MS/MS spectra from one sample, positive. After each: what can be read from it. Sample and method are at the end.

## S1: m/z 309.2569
DOMINANT [over 50%] at m/z 309.257 [C23H33+ precursor].
INTERMEDIATE [15 to 50%] at m/z 145.101 [C11H13+ (C12H20 lost)].
MINOR [up to 15%] at m/z 227.179 [C17H23+ (C6H10 lost)] 225.164 215.179 [C16H23+ (C7H10 lost)] 213.163 [C16H21+ (C7H12 lost)] 201.163 [C15H21+ (C8H12 lost)] 199.148 [C15H19+ (C8H14 lost)] 185.132 [C14H17+ (C9H16 lost)] 173.132 [C13H17+ (C10H16 lost)] 171.117 [C13H15+ (C10H18 lost)] 163.148 161.132 [C12H17+ (C11H16 lost)] 159.116 [C12H15+ (C11H18 lost)] 157.100 [C12H13+ (C11H20 lost)] 149.132 [C11H17+ (C12H16 lost)] 147.117 [C11H15+ (C12H18 lost)] 143.086 [C11H11+ (C12H22 lost)] 135.117 [C10H15+ (C13H18 lost)] 133.101 [C10H13+ (C13H20 lost)] 131.085 [C10H11+ (C13H22 lost)] 121.101 [C9H13+ (C14H20 lost)] 119.085 [C9H11+ (C14H22 lost)] 117.070 [C9H9+ (C14H24 lost)] 109.101 [C8H13+] 107.085 [C8H11+] 105.070 [C8H9+] 95.085 [C7H11+] 93.070 [C7H9+] 91.054 [C7H7+] 83.086 [C6H11+] 81.070 [C6H9+] 79.054 [C6H7+] 69.070 [C5H9+] 67.054 [C5H7+] 55.054 [C4H7+].
Assignment: Tentative composition C23H33+. This scan alone may not settle the call. RT = 6.4 min

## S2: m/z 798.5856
DOMINANT [over 50%] at m/z 391.283 [C24H39O4+].
INTERMEDIATE [15 to 50%] at m/z 373.272 [C24H37O3+] 355.262 [C24H35O2+] 309.257 [C23H33+] 145.101 [C11H13+].
MINOR [up to 15%] at m/z 337.252 [C24H33O+] 319.242 245.153 227.178 215.179 [C16H23+] 213.163 [C16H21+] 201.163 [C15H21+] 199.148 [C15H19+] 187.148 185.132 161.132 159.117 [C12H15+] 157.101 149.132 [C11H17+] 147.116 [C11H15+] 135.117 133.101 [C10H13+] 131.085 121.101 119.086 [C9H11+] 109.101 [C8H13+] 107.085 [C8H11+] 105.069 [C8H9+] 95.085 [C7H11+] 93.070 81.070 [C6H9+] 67.054.
Assignment: Likely 12-Ketolithocholic acid, CC(CCC(=O)O)C1CCC2C3CCC4CC(O)CCC4(C)C3CC(=O)C12C or a close isomer (C24H38O4, [2M+NH4]+). This ion alone may not settle the call. RT = 6.4 min

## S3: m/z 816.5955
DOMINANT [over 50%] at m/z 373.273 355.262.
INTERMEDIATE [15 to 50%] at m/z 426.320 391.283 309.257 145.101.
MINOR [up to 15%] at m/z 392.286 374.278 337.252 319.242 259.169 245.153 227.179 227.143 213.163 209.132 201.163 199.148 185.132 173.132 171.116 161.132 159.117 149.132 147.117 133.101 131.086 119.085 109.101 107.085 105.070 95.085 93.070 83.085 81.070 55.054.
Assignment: By mass alone: 161.132 C12H17+, 159.117 C12H15+, 149.132 C11H17+, 147.117 C11H15+, 145.101 C11H13+, 133.101 C10H13+, 119.085 C9H11+, 107.085 C8H11+, 105.070 C8H9+, 95.085 C7H11+, 93.070 C7H9+, 81.070 C6H9+, 55.054 C4H7+. No formula scored well. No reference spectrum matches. RT = 6.4 min

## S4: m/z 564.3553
DOMINANT [over 50%] at m/z 413.341 395.330 377.318.
INTERMEDIATE [15 to 50%] at m/z 493.297 [C28H45O5S+ (H9NO3 lost)] 466.388 [C28H52NO4+ (H2O4S lost)] 431.349 253.194 [C19H25+] 213.163 [C16H21+] 159.117 [C12H15+] 147.117 [C11H15+] 145.101 [C11H13+] 141.127 [C9H17O+] 123.116 [C9H15+] 119.085 [C9H11+] 107.086 [C8H11+] 105.070 [C8H9+] 95.085 [C7H11+] 81.070 [C6H9+].
MINOR [up to 15%] at m/z 475.288 [C28H43O4S+ (H11NO4 lost)] 309.255 271.203 227.180 [C17H23+] 173.133 171.116 [C13H15+] 161.132 [C12H17+] 157.101 [C12H13+] 149.132 [C11H17+] 133.101 [C10H13+] 121.101 [C9H13+] 109.101 [C8H13+] 93.070 [C7H9+] 83.085 [C6H11+] 79.054 [C6H7+] 69.070 [C5H9+] 67.054 [C5H7+] 55.054 [C4H7+].
Assignment: Ion C28H54NO8S+, likely [M+NH4]+ of C28H50O8S; structure open. RT = 6.3 min

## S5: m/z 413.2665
DOMINANT [over 50%] at m/z 413.265 [C24H38NaO4+ precursor].
INTERMEDIATE [15 to 50%] at m/z 271.226 [C16H31O3+ (C8H7NaO lost)].
MINOR [up to 15%] at m/z 395.291 340.941 318.763 272.229 225.161 197.132 [C15H17+] 193.069 151.087 135.080 [C9H11O+] 121.101 [C9H13+] 119.086 [C9H11+] 110.084 109.101 [C8H13+] 107.085 [C8H11+] 105.070 [C8H9+] 95.085 [C7H11+] 93.070 [C7H9+] 83.085 [C6H11+] 81.070 [C6H9+] 72.081 69.070 [C5H9+] 67.054 [C5H7+] 62.060 57.070 [C4H9+] 55.054 [C4H7+].
Assignment: Tentative composition C24H38NaO4+. This scan alone may not settle the call. RT = 6.5 min.
Chance of each structure for C24H38O4 [M+Na]+: 12-Ketolithocholic acid, CC(CCC(=O)O)C1CCC2C3CCC4CC(O)CCC4(C)C3CC(=O)C12C: 0.15; 3a,7k-chenodeoxy-cholic-acid, CC(CCC(=O)O)C1CCC2C3C(=O)CC4CC(O)CCC4(C)C3CCC12C: 0.07; CC(CCC(=O)O)C1CCC2C3CC(=O)C4CC(O)CCC4(C)C3CCC12C: 0.05; COC(=O)CC(C)C1CCC2C3C(O)CC4CC(=O)CCC4(C)C3CCC12C: 0.03; none of these: 0.70

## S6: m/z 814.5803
DOMINANT [over 50%] at m/z 391.284 [C24H39O4+] 309.257 [C23H33+].
INTERMEDIATE [15 to 50%] at m/z 407.277 389.268 [C24H37O4+] 373.273 [C24H37O3+] 355.262 [C24H35O2+] 353.246 [C24H33O2+] 145.101 [C11H13+].
MINOR [up to 15%] at m/z 424.304 [C24H42NO5+] 371.256 [C24H35O3+] 337.252 [C24H33O+] 335.236 [C24H31O+] 271.168 [C18H23O2+] 245.154 [C16H21O2+] 235.147 [C18H19+] 227.144 [C16H19O+] 225.163 [C17H21+] 215.179 [C16H23+] 213.162 201.163 [C15H21+] 199.148 [C15H19+] 159.117 [C12H15+] 149.132 [C11H17+] 147.117 [C11H15+] 143.085 [C11H11+] 135.117 [C10H15+] 131.085 [C10H11+] 121.101 [C9H13+] 119.086 [C9H11+] 109.101 [C8H13+] 107.085 [C8H11+] 105.070 [C8H9+] 95.085 [C7H11+] 93.070 [C7H9+] 81.070 [C6H9+] 67.054 [C5H7+].
Assignment: Tentative composition C48H80NO9+. This ion alone may not settle the call. RT = 6.4 min

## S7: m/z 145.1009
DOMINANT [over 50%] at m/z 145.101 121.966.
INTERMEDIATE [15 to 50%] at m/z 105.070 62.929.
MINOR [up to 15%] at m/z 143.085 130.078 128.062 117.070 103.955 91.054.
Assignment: Ion formula C11H13+; adduct and structure open. This scan alone may not settle the call. RT = 6.4 min

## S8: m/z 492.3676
DOMINANT [over 50%] at m/z 456.346 [C29H46NO3+ (2 H2O lost)] 100.076 [C5H10NO+].
INTERMEDIATE [15 to 50%] at m/z 474.358 [C29H48NO4+ (H2O lost)].
MINOR [up to 15%] at m/z 492.367 [C29H50NO5+ precursor] 339.267 321.257 301.856 215.179 [C16H23+] 200.128 [C10H18NO3+] 165.091 161.133 159.117 157.101 149.133 149.095 147.117 [C11H15+] 145.101 [C11H13+] 135.116 [C10H15+] 133.101 [C10H13+] 131.085 121.101 [C9H13+] 119.085 [C9H11+] 118.086 [C5H12NO2+] 109.101 [C8H13+] 107.085 [C8H11+] 107.010 105.070 [C8H9+] 101.096 101.060 [C5H9O2+] 95.085 [C7H11+] 93.070 [C7H9+] 81.070 [C6H9+] 79.054 [C6H7+] 67.054 [C5H7+] 56.050 [C3H6N+] 55.054 [C4H7+].
Assignment: Likely Val-DCA, CC(C)C(NC(=O)CCC(C)C1CCC2C3CCC4CC(O)CCC4(C)C3CC(O)C12C)C(=O)O or a close isomer (C29H49NO5, [M+H]+). Likely class: Steroids and steroid derivatives. RT = 6.4 min

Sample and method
Organism: Mus musculus
Acquired on: Q Exactive
Study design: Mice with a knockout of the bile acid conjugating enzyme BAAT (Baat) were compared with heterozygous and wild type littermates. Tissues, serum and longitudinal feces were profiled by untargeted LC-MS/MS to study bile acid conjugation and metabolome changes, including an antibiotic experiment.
Material: feces
Extract: 70% methanol
Genotype: heterozygous Baat knockout
Data set: BAAT knockout mouse metabolome
Keywords: Mouse, bile acid, BAAT
MassIVE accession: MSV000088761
